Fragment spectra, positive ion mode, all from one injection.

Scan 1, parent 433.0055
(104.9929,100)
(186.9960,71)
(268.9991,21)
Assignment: Likely salt cluster ion: C10H15O10Na6+. RT = 0.7 min

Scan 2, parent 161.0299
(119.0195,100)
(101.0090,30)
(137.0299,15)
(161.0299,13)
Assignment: Likely magnesium adduct ion: MgC4H9O5+. RT = 0.6 min

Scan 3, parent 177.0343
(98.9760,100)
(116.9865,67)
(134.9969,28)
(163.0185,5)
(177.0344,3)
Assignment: Likely calcium adduct ion: CaC7H9N2O+. RT = 0.5 min

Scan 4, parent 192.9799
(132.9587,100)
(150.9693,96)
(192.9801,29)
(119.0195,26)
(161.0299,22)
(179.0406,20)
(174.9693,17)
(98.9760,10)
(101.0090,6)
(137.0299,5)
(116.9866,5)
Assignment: Likely iron adduct ion: FeC4H9O5+. RT = 0.4 min

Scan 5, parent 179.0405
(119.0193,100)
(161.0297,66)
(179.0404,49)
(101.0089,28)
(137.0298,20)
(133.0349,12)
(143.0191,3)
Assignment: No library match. Formula: undetermined. Neutral losses: H2O to 161.0297, C2H2O to 137.0298, CH2O2 to 133.0349, C2H4O2 to 119.0193. RT = 0.6 min

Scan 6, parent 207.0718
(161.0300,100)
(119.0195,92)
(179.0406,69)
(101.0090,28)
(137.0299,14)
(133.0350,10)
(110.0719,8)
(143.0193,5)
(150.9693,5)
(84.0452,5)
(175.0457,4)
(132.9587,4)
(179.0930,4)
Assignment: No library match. Formula: undetermined. Neutral losses: C2H4 to 179.0406, C2H6O to 161.0300. RT = 0.6 min

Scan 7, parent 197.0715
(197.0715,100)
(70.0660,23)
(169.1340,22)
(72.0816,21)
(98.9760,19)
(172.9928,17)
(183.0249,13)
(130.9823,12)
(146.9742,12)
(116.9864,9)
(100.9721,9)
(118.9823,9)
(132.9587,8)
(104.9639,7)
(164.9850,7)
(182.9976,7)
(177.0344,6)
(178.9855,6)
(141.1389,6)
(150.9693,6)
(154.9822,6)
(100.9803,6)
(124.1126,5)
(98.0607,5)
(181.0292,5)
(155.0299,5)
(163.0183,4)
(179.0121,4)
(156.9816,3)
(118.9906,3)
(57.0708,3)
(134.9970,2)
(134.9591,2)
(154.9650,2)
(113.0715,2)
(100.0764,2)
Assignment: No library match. Formula: undetermined. RT = 0.5 min

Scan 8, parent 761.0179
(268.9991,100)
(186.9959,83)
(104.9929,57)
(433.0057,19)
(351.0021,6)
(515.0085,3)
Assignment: Likely salt cluster ion: C18H27O18Na10+. RT = 0.7 min

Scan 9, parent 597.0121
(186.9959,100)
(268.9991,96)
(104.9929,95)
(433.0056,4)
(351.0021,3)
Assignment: Likely salt cluster ion: C14H21O14Na8+. RT = 0.7 min

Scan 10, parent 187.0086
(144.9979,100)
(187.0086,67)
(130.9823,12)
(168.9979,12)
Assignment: Likely inorganic or metal-containing ion. A better scan would help confirm this. RT = 0.4 min

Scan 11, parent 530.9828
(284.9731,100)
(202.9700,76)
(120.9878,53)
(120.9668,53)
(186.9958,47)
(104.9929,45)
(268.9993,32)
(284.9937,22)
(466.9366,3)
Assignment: Likely inorganic or metal-containing ion. RT = 0.7 min

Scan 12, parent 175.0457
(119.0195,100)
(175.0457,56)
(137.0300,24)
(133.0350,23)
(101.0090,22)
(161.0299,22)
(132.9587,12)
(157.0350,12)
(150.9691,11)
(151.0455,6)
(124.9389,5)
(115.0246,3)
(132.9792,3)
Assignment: Likely inorganic or metal-containing ion. A better scan would help confirm this. RT = 0.6 min

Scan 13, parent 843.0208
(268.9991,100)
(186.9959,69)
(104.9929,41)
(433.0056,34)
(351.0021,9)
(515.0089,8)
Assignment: Likely salt cluster ion: C20H30O20Na11+. RT = 0.7 min

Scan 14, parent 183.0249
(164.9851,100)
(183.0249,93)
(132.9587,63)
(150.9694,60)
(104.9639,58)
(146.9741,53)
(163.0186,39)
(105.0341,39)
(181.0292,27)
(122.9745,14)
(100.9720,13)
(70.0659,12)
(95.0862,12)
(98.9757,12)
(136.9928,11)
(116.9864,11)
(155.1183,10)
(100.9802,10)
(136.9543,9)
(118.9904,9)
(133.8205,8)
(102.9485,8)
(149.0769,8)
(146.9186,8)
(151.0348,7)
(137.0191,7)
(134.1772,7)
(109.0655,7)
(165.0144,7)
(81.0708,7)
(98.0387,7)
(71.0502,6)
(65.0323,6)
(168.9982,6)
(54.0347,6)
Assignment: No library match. Formula: undetermined. Neutral losses: HF to 163.0186. RT = 0.5 min

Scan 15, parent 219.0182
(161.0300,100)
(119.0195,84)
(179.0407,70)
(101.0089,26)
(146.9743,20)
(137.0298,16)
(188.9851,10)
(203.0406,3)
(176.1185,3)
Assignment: Likely inorganic or metal-containing ion. A better scan would help confirm this. RT = 0.6 min

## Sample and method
Species: Pseudomonas plecoglossicida
Acquired on: Q Exactive
Study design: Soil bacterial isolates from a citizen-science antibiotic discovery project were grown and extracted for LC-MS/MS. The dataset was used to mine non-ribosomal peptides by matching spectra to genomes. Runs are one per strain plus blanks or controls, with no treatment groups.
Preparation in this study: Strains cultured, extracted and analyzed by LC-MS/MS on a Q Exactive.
This injection: strain: YNA158
Study: Tiny Earth JGI strains Batch 1
Repository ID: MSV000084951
